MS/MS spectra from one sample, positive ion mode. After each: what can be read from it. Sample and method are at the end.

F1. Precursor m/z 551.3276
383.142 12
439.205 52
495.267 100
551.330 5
C34H48O4P+; most likely C34H47O4P as [M+H]+. No structure assigned. Estimated probability 0.75. Eluted at 21.1 min.
Chance of each structure for C34H47O4P [M+H]+: bis(2,4-ditert-butylphenyl) phenyl phosphate, CC(C)(C)c1ccc(OP(=O)(Oc2ccccc2)Oc2ccc(C(C)(C)C)cc2C(C)(C)C)c(C(C)(C)C)c1: 28% | CC(C)(C)c1ccc(OP(=O)(Oc2ccc(C(C)(C)C)cc2)Oc2ccc(C(C)(C)C)cc2C(C)(C)C)cc1 (in silico): 3% | none of these: 69%
Peak formulas, by exact mass: 551.330 = C34H48O4P+ precursor | 495.267 = C30H40O4P+ (C4H8 lost) | 439.205 = C26H32O4P+ | 383.142 = C22H24O4P+

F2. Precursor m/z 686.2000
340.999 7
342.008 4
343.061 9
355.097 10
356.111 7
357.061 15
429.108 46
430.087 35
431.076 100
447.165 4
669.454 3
Likely siloxane background ion. A better scan would help confirm this. Estimated probability 0.93. Eluted at 21.6 min.

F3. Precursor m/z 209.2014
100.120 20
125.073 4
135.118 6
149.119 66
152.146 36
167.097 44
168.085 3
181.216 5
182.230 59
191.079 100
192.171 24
Composition C13H25N2+; not identified further. A better scan would help confirm this. Eluted at 21.4 min.

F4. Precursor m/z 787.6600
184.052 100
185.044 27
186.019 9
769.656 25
Ion formula probably C45H90N2O6P+. What was isolated is the M+2 isotope of that ion. Estimated probability 0.52. Eluted at 22.1 min.

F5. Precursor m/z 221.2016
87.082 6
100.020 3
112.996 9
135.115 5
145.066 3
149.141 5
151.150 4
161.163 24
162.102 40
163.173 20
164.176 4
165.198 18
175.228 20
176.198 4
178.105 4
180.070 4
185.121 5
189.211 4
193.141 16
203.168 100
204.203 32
Ion formula probably C14H25N2+. Eluted at 22.9 min.

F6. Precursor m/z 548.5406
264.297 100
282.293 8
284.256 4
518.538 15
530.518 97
Composition C36H70NO2+; not identified further. A better scan would help confirm this. Some main peaks are unassigned, so the spectrum may be mixed. Eluted at 22.3 min.

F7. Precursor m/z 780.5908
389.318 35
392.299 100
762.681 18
Ion formula probably C45H83NO7P+. A better scan would help confirm this. Eluted at 22.7 min.

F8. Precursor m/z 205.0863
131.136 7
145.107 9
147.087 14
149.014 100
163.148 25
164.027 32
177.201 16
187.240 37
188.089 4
Ion formula probably C12H13O3+. A better scan would help confirm this. Some main peaks are unassigned, so the spectrum may be mixed. Eluted at 22.2 min.

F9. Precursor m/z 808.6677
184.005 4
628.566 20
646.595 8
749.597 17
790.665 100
Ion formula probably C48H90NO8+. Eluted at 22.4 min.

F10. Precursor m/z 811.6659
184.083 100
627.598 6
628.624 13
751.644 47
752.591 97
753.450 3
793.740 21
Ion formula probably C47H92N2O6P+. A better scan would help confirm this. Eluted at 22.0 min.

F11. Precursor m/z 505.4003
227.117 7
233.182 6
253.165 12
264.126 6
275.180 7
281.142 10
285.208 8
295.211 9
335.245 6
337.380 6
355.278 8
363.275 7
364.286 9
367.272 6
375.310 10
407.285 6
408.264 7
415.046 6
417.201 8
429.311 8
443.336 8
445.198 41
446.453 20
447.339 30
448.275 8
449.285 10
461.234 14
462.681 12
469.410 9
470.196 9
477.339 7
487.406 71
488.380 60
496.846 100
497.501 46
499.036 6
Ion formula probably C30H53N2O4+. A better scan would help confirm this. Eluted at 22.4 min.

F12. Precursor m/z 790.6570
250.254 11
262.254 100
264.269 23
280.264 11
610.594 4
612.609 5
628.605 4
Tentatively the lipid HexCer 42:3;O2 (C48H89NO8, [M+H-H2O]+). Estimated probability 0.57. Eluted at 22.4 min.
Peak formulas, by exact mass: 612.609 = C42H78NO+ | 280.264 = C18H34NO+ | 264.269 = C18H34N+ | 262.254 = C18H32N+ | 250.254 = C17H32N+

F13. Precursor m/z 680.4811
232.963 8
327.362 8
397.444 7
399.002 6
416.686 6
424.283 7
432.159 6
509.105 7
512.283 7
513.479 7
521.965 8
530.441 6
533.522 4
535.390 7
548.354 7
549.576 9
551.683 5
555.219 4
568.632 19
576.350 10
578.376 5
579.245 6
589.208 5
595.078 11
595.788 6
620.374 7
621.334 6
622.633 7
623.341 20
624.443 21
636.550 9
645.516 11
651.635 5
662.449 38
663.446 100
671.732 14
Ion formula probably C42H67NO4P+. Another ion of the same compound would help confirm this. Eluted at 21.0 min.

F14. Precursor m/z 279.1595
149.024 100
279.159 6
C16H23O4+; most likely C16H22O4 as [M+H]+. No structure assigned. Estimated probability 0.78. Eluted at 22.3 min.
Chance of each structure for C16H22O4 [M+H]+: Dibutyl phthalate, CCCCOC(=O)c1ccccc1C(=O)OCCCC: 30% | Diisobutyl phthalate, CC(C)COC(=O)c1ccccc1C(=O)OCC(C)C: 6% | Octyl hydrogen phthalate, CCCCCCCCOC(=O)c1ccccc1C(=O)O: 5% | none of these: 59%
Peak formulas, by exact mass: 279.159 = C16H23O4+ precursor | 149.024 = C8H5O3+

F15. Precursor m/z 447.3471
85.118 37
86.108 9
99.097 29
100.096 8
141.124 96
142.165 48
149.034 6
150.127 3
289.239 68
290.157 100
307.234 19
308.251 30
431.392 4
Ion formula probably C28H47O4+. Some main peaks are unassigned, so the spectrum may be mixed. Eluted at 22.4 min.

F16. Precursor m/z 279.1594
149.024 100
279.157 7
C16H23O4+; most likely C16H22O4 as [M+H]+. No structure assigned. A better scan would help confirm this. Estimated probability 0.78. Eluted at 22.9 min.
Chance of each structure for C16H22O4 [M+H]+: Dibutyl phthalate, CCCCOC(=O)c1ccccc1C(=O)OCCCC: 27% | Diisobutyl phthalate, CC(C)COC(=O)c1ccccc1C(=O)OCC(C)C: 6% | Octyl hydrogen phthalate, CCCCCCCCOC(=O)c1ccccc1C(=O)O: 5% | none of these: 62%
Peak formulas, by exact mass: 279.157 = C16H23O4+ precursor | 149.024 = C8H5O3+

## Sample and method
Source: Homo sapiens
Acquired on: LTQ Velos ETD
Material: cerebrospinal fluid
Clinical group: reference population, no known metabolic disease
Method: LC-MS/MS lipidomics, positive mode
Study: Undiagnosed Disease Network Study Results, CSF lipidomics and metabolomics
